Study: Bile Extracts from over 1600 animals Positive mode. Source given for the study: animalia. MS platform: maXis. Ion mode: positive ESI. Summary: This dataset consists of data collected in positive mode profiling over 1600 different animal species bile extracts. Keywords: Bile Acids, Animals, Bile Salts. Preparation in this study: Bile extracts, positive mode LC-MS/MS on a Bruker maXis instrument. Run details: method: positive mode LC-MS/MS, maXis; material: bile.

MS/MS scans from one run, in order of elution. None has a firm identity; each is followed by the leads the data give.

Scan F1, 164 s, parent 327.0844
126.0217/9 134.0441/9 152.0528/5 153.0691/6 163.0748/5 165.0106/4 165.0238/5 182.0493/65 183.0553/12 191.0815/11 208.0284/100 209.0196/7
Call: Ion C11H15N6O4S+, likely [M+H]+ of C11H14N6O4S; structure open.
Possible structures for C11H14N6O4S [M+H]+ (probability): CSc1nc(NC(=O)NC(C(=O)O)C(C)O)c2[nH]cnc2n1: 0.50; not listed: 0.50
Fragment ions: 208.0284: C7H6N5OS+; 165.0106: C7H5N2OS+; 152.0528: C8H10NS+; 134.0441: C4H8NO4+; 126.0217: C2H8NO3S+

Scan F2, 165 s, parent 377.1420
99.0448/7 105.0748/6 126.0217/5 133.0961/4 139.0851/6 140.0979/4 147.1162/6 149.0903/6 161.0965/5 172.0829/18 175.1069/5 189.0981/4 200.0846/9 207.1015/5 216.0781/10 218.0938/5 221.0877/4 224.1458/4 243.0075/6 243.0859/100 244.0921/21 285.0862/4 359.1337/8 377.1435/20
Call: [M+H]+ of C17H20N4O6; best candidate, uncertain: Riboflavin, Cc1cc2nc3c(=O)[nH]c(=O)nc-3n(CC(O)C(O)C(O)CO)c2cc1C.
Possible structures for C17H20N4O6 [M+H]+ (probability): Riboflavin, Cc1cc2nc3c(=O)[nH]c(=O)nc-3n(CC(O)C(O)C(O)CO)c2cc1C: 0.58; Cc1ccc2c(nc3c(=O)[nH]c(=O)nc-3n2CC(O)C(O)C(O)CO)c1C: 0.06; not listed: 0.36
Fragment ions: 359.1337: C17H19N4O5+ loss of H2O; 285.0862: C15H13N2O4+ loss of C2H8N2O2; 221.0877: C6H13N4O5+; 207.1015: C12H15O3+; 189.0981: C6H13N4O3+; 175.1069: C7H15N2O3+; 161.0965: C11H13O+; 149.0903: C5H13N2O3+; 147.1162: C11H15+; 139.0851: C7H11N2O+; 133.0961: C5H13N2O2+; 99.0448: C5H7O2+

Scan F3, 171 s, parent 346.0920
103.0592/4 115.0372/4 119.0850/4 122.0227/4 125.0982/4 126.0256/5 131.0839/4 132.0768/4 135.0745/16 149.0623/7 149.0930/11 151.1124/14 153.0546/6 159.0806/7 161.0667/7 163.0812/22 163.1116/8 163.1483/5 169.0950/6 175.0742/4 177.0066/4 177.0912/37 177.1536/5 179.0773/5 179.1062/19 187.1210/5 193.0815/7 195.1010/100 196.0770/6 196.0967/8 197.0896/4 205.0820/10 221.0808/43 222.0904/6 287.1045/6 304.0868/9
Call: Ion formula probably C14H20NO7S+. A better scan would help confirm this.
Fragment ions: 304.0868: C12H18NO6S+ loss of C2H2O; 221.0808: C12H13O4+; 196.0967: C10H14NO3+; 195.1010: C11H15O3+; 179.1062: C11H15O2+; 177.0912: C11H13O2+; 175.0742: C11H11O2+; 163.1483: C12H19+; 163.1116: C11H15O+; 159.0806: C11H11O+; 153.0546: C8H9O3+; 151.1124: C10H15O+; 149.0623: C6H13O2S+; 131.0839: C10H11+; 122.0227: C6H4NO2+; 119.0850: C9H11+

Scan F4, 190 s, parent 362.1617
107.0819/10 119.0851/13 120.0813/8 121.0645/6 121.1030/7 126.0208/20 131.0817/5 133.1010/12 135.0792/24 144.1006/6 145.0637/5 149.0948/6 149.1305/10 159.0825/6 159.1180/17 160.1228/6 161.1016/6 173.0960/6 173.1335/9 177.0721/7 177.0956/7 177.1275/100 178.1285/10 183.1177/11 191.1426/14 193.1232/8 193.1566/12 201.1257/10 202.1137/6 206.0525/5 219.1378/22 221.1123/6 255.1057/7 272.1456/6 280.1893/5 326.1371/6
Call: Composition C16H28NO6S+; not identified further. A better scan would help confirm this.
Fragment ions: 280.1893: C16H26NO3+ loss of H2O3S; 255.1057: C13H19O3S+; 219.1378: C14H19O2+; 201.1257: C14H17O+; 193.1566: C13H21O+; 193.1232: C12H17O2+; 191.1426: C13H19O+; 183.1177: C14H15+; 177.1275: C12H17O+; 177.0956: C8H17O2S+; 177.0721: C11H13S+; 173.1335: C13H17+; 173.0960: C12H13O+; 159.1180: C12H15+; 159.0825: C8H15OS+; 149.0948: C10H13O+; 145.0637: C10H9O+; 144.1006: C7H14NO2+; 135.0792: C9H11O+; 133.1010: C10H13+; 126.0208: C2H8NO3S+; 121.0645: C8H9O+; 120.0813: C8H10N+; 119.0851: C9H11+

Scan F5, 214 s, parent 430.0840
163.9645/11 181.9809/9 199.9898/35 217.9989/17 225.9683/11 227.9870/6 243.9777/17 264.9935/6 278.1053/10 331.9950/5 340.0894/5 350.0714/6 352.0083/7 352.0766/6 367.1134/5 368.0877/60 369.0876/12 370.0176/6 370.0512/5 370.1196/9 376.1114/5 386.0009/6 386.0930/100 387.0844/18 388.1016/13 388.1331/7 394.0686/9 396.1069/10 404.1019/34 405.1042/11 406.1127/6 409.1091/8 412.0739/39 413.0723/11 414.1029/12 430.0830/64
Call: Formula candidates: C20H17FN3O5S+, score 0.20. Mass differences fit H2O to 412.0739, CO2 to 386.0930.

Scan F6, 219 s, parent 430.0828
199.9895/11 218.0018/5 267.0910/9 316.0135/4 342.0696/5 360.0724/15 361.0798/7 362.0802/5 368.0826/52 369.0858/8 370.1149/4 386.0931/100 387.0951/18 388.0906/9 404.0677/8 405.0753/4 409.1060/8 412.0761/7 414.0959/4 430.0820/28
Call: Formula candidates: C17H21ClN3O6S+, score 0.16. Mass differences fit CO2 to 386.0931.

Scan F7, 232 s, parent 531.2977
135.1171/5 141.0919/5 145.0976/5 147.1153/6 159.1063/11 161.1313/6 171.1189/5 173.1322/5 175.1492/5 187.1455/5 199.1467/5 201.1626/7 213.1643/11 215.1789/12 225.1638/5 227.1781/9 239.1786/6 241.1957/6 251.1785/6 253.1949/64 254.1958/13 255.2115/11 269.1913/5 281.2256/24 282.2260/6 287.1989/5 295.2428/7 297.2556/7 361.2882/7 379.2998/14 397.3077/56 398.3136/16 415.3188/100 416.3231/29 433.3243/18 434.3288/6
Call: Composition C27H47O8S+; not identified further. Some main peaks are unassigned, so the spectrum may be mixed.

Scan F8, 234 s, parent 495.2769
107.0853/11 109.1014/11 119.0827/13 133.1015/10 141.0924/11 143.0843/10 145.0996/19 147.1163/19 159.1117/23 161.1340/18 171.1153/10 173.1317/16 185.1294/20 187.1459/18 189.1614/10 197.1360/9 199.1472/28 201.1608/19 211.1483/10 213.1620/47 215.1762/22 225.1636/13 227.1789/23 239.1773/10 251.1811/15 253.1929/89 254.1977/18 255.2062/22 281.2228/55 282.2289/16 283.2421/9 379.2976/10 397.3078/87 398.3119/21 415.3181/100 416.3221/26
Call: Ion C27H43O6S+, likely [M+H-2H2O]+ of C27H46O8S; structure open.
Possible structures for C27H46O8S [M+H-2H2O]+ (probability): CC(CCC1OCC1COS(=O)(=O)O)C1CCC2C3C(O)CC4CC(O)CCC4(C)C3CC(O)C12C (in silico): 0.08; CC(COS(=O)(=O)O)C(=O)CCC(C)C1CCC2C3C(O)CC4CC(O)CCC4(C)C3CC(O)C12C (in silico): 0.03; not listed: 0.89
Fragment ions: 415.3181: C27H43O3+ loss of SO3; 397.3078: C27H41O2+ loss of H2O4S; 283.2421: C21H31+; 253.1929: C19H25+; 239.1773: C18H23+; 227.1789: C17H23+; 225.1636: C17H21+; 213.1620: C16H21+; 211.1483: C16H19+; 199.1472: C15H19+; 197.1360: C12H21S+; 173.1317: C13H17+; 171.1153: C13H15+; 147.1163: C11H15+; 145.0996: C11H13+; 143.0843: C11H11+; 133.1015: C10H13+; 109.1014: C8H13+; 107.0853: C8H11+

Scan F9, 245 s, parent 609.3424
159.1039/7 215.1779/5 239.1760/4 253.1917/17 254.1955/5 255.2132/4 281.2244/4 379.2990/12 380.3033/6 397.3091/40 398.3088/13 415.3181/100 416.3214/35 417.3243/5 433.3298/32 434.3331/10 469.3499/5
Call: Ion formula probably C40H46N2NaO2+. Another ion of the same compound would help confirm this.

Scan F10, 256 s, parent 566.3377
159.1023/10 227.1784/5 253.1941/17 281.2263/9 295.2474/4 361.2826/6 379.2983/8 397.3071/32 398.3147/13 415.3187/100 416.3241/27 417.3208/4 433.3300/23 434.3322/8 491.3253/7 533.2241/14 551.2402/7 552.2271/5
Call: Ion formula probably C27H52NO9S+. Another ion of the same compound would help confirm this.

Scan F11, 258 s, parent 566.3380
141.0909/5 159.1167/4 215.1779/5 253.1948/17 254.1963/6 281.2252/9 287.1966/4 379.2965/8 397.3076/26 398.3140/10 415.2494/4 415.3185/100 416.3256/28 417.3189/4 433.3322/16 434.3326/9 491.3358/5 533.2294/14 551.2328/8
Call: Ion formula probably C27H52NO9S+. Another ion of the same compound would help confirm this.

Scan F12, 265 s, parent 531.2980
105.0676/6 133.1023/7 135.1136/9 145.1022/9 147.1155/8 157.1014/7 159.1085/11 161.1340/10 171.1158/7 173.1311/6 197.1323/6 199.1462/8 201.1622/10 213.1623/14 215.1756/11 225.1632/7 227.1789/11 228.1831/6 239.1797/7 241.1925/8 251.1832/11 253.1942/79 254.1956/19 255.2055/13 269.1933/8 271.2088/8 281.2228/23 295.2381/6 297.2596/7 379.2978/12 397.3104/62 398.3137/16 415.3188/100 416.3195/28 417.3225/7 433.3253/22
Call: Composition C27H47O8S+; not identified further. A better scan would help confirm this. Some main peaks are unassigned, so the spectrum may be mixed.

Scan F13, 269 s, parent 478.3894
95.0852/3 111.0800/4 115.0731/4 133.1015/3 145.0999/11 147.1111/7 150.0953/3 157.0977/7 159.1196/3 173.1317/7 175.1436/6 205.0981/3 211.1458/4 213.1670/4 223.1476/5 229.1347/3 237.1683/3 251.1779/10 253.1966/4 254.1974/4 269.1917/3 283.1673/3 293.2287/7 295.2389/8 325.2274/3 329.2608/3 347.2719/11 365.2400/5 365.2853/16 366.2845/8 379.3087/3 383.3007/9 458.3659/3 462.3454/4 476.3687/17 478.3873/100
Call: By mass alone: 147.1111 C6H15N2O2+, 133.1015 C10H13+.

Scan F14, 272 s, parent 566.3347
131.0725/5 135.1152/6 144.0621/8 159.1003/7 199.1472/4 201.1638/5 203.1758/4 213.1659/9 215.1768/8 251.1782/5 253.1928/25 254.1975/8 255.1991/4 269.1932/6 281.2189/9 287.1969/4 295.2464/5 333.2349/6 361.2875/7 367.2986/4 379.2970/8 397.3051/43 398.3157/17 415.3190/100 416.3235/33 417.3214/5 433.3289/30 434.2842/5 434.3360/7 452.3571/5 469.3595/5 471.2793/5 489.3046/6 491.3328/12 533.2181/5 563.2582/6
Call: Composition C27H52NO9S+; not identified further. Another ion of the same compound would help confirm this.

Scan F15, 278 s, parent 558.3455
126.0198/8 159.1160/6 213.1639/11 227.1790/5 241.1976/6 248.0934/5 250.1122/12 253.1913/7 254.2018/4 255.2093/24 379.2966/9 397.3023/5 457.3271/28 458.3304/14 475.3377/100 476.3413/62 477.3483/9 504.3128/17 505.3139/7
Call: Tentatively CC(CCCC(C)C1CCC2C3C(O)CC4CC(O)CCC4(C)C3CC(O)C12C)C(=O)NCCS(=O)(=O)O or a related isomer (C29H51NO7S, [M+H]+). A better scan would help confirm this.
Possible structures for C29H51NO7S [M+H]+ (probability): CC(CCC(O)C(C)C1CCC2C3CCC4CC(O)CCC4(C)C3CC(O)C12C)C(=O)NCCS(=O)(=O)O (in silico): 0.06; CC(CCC(O)C(C)C1CCC2C3C(O)CC4CC(O)CCC4(C)C3CCC12C)C(=O)NCCS(=O)(=O)O (in silico): 0.04; CC(CCCC(C)C1CCC2C3C(O)CC4CC(O)CCC4(C)C3CC(O)C12C)C(=O)NCCS(=O)(=O)O: 0.03; not listed: 0.87
Fragment ions: 504.3128: C29H46NO4S+ loss of 3 H2O; 476.3413: C25H50NO5S+ loss of C4H2O2; 475.3377: C29H47O5+ loss of H5NO2S; 457.3271: C29H45O4+; 379.2966: C27H39O+; 255.2093: C19H27+; 250.1122: C10H20NO4S+; 241.1976: C15H29S+; 227.1790: C17H23+; 213.1639: C16H21+; 159.1160: C12H15+; 126.0198: C5H4NO3+

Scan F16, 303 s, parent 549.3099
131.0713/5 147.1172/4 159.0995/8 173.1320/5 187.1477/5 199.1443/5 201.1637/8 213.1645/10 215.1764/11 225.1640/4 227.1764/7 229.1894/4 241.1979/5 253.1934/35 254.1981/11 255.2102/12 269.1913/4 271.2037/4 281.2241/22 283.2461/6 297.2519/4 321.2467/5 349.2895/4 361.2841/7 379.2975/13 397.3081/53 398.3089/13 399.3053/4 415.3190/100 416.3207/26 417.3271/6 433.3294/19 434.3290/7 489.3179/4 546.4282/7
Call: Composition C27H49O9S+; not identified further. A better scan would help confirm this. Some main peaks are unassigned, so the spectrum may be mixed.
